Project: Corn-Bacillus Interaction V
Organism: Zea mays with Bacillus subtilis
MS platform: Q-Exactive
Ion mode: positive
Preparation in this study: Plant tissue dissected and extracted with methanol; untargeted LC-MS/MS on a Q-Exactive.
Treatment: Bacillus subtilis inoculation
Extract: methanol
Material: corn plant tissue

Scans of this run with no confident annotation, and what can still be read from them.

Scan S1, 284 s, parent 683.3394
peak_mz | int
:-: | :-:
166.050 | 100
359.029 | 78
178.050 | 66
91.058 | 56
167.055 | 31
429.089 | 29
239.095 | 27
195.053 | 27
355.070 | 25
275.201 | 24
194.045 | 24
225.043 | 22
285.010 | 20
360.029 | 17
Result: No formula scored well. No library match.

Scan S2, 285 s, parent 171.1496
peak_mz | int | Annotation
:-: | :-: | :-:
171.150 | 100 | C9H19N2O+ precursor
89.071 | 75 | C3H9N2O+ (C6H10 lost)
150.014 | 30 | 
148.977 | 18 | 
122.019 | 16 | 
88.953 | 13 | 
83.086 | 13 | C6H11+ (C3H8N2O lost)
109.101 | 8 | C8H13+ (CH6N2O lost)
130.968 | 7 | 
132.005 | 6 | 
107.952 | 4 | 
131.087 | 4 | 
125.963 | 4 | 
111.045 | 4 | 
Result: Ion C9H19N2O+, likely [M+H]+ of C9H18N2O; structure open. This scan alone may not settle the call. (p = 0.78)

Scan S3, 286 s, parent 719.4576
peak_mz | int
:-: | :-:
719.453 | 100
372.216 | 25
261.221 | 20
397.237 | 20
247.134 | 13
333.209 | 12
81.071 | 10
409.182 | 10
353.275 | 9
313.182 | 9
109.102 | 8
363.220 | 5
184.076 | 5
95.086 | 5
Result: Low-mass fragments fit 109.102 C8H13+, 95.086 C7H11+, 81.071 C6H9+. No formula scored well. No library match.
